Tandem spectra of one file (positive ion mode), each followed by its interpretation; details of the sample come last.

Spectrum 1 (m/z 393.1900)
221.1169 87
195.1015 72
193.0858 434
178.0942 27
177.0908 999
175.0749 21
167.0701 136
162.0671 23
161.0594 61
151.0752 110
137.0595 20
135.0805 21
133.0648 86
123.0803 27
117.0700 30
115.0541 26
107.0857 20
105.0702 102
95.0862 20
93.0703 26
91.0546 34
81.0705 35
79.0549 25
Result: Likely formula C21H28O7 ([M+H]+, ion C21H29O7+). Energy setting: 27.5.
Peak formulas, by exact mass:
- 221.1169 C13H17O3+
- 195.1015 C11H15O3+
- 193.0858 C11H13O3+
- 177.0908 C11H13O2+
- 167.0701 C9H11O3+
- 161.0594 C10H9O2+
- 151.0752 C9H11O2+
- 133.0648 C9H9O+
- 105.0702 C8H9+

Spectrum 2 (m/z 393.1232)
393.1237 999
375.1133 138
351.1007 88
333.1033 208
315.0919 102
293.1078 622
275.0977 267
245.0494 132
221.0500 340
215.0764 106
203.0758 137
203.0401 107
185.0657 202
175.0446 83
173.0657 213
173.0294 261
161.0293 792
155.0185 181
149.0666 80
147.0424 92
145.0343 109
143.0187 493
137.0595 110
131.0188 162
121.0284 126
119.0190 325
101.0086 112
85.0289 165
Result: Neutral losses: H2O to 375.1133, C2H4O2 to 333.1033. Low-mass fragments fit 85.0289 C4H5O2+. Energy setting: 27.5.

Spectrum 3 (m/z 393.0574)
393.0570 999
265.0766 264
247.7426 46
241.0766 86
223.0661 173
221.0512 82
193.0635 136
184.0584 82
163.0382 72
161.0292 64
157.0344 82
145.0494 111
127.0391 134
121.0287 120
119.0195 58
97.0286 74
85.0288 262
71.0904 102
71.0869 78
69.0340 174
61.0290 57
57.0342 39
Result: Low-mass fragments fit 127.0391 C6H7O3+, 97.0286 C5H5O2+, 85.0288 C4H5O2+, 69.0340 C4H5O+, 61.0290 C2H5O2+. Energy setting: 27.5.
